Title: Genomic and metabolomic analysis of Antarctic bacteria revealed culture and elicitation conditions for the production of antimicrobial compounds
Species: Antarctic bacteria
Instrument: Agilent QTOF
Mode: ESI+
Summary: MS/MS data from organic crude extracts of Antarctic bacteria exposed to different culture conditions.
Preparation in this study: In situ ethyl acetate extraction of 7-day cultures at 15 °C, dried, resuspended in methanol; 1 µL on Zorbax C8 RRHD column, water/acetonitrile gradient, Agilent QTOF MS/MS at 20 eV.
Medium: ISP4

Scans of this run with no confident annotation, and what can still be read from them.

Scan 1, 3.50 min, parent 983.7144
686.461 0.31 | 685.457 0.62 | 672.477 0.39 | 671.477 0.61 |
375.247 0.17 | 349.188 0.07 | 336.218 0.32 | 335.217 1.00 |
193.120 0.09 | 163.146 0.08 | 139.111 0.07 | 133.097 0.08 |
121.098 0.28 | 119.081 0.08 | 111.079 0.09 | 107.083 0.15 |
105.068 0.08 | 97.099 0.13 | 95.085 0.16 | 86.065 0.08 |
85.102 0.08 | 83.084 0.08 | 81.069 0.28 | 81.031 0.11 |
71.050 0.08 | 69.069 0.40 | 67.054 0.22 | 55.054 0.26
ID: Peaks explained: 685.457 C39H66NaO8+, 375.247 C21H36NaO4+, 95.085 C7H11+, 69.069 C5H9+, 67.054 C5H7+, 55.054 C4H7+. C57H100NaO11+; most likely C57H100O11 as [M+Na]+. No structure assigned. Class: Glycerolipids.

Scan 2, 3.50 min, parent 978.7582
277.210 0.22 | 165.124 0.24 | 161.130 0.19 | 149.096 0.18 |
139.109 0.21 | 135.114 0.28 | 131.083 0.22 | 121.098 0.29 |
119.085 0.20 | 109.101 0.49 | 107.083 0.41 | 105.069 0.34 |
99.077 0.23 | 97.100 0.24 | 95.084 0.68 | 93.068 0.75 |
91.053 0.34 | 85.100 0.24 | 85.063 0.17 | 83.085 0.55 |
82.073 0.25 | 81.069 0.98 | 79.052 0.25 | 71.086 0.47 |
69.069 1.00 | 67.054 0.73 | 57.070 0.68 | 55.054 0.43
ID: Fragment formulas: 93.068 C7H9+, 81.069 C6H9+, 69.069 C5H9+, 67.054 C5H7+. Ion formula probably C57H104NO11+.

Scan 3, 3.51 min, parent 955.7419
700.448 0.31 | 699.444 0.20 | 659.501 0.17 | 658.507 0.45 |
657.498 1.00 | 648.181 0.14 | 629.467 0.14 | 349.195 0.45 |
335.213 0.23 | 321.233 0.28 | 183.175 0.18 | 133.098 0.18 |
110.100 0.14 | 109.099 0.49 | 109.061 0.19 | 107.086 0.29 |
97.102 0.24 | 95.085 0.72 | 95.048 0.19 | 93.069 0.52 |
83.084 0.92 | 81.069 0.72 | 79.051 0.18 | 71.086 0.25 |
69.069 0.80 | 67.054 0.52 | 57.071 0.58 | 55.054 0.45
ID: Peaks explained: 95.085 C7H11+, 83.084 C6H11+, 81.069 C6H9+, 69.069 C5H9+, 67.054 C5H7+, 57.071 C4H9+. Ion formula probably C54H104N2O9P+.

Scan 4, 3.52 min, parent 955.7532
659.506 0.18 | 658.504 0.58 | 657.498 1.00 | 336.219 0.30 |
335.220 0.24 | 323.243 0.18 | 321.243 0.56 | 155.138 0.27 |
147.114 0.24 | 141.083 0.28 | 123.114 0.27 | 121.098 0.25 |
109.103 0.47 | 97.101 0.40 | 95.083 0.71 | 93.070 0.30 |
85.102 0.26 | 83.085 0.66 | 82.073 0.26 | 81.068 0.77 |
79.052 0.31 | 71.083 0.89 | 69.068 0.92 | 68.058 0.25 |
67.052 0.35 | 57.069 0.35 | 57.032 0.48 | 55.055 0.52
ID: C57H104NaO9+; most likely C57H104O9 as [M+Na]+. No structure assigned. Class: Glycerolipids. A better scan would help confirm this.
